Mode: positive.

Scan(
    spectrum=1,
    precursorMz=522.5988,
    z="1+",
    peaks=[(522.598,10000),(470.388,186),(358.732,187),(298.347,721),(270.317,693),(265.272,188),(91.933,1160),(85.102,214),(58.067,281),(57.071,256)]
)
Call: Ion formula C36H76N+; adduct and structure open. This scan alone may not settle the call. Elutes at 12.9 min.

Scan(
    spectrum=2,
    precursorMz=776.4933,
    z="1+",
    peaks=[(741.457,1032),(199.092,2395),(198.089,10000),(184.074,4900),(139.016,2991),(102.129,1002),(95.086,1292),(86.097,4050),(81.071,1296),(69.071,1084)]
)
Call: Mass differences fit H2O + NH3 to 741.457. By mass alone: 102.129 C6H16N+, 95.086 C7H11+, 86.097 C5H12N+, 81.071 C6H9+, 69.071 C5H9+. Elutes at 12.9 min.

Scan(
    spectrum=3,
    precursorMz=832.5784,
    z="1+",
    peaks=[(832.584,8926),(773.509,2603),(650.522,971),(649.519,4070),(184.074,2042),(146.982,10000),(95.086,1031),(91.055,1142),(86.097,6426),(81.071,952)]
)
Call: Likely formula C46H84NO8P ([M+Na]+, ion C46H84NNaO8P+). Likely class: Glycerophospholipids. Estimated probability 0.85. Elutes at 12.9 min.
Peak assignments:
81.071 = C6H9+
86.097 = C5H12N+
91.055 = C7H7+
95.086 = C7H11+
146.982 = C2H5NaO4P+
773.509 = C43H75NaO8P+
832.584 = C46H84NNaO8P+ precursor

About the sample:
Source: Homo sapiens
Mass spectrometer: Q-Exactive
Preparation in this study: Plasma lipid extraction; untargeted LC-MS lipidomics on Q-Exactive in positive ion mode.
Method: positive mode LC-MS, Q-Exactive
Clinical group: normal control
Material: plasma
Dataset: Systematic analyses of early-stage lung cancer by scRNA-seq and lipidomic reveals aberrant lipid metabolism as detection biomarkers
